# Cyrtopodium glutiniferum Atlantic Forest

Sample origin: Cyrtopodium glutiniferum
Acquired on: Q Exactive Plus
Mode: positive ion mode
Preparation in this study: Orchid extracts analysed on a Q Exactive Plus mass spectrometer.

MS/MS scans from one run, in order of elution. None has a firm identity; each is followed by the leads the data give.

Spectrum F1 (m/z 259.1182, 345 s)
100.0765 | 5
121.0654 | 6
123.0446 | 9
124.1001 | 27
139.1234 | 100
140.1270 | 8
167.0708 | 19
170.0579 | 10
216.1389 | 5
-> Best ion formula, uncertain: C12H19O6+. Another ion of the same compound would help confirm this. Some main peaks are unassigned, so the spectrum may be mixed.

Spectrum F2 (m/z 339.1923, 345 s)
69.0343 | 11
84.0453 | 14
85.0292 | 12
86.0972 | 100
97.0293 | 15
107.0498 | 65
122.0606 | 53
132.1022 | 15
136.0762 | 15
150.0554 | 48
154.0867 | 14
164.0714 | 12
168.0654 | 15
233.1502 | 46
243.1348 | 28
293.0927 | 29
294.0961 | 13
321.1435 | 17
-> Tentative formulas, best first: C17H27N2O5+ 0.43. Low-mass fragments fit 154.0867 C8H12NO2+, 150.0554 C8H8NO2+, 136.0762 C8H10NO+, 132.1022 C6H14NO2+, 122.0606 C7H8NO+, 107.0498 C7H7O+, 97.0293 C5H5O2+, 86.0972 C5H12N+, 85.0292 C4H5O2+, 69.0343 C4H5O+. Possible markers: 86.0972 (leucine or isoleucine immonium).

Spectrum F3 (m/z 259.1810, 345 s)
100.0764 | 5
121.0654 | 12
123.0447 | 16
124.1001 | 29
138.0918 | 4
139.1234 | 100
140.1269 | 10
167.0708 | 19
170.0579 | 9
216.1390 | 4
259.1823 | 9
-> Tentative formulas, best first: C16H23N2O+ 0.57. Top candidate: [M+H]+ of C16H22N2O. Under C16H23N2O+: peaks explained: 216.1390 C14H18NO+, 139.1234 C8H15N2+, 138.0918 C8H12NO+, 121.0654 C8H9O+, 100.0764 C5H10NO+.
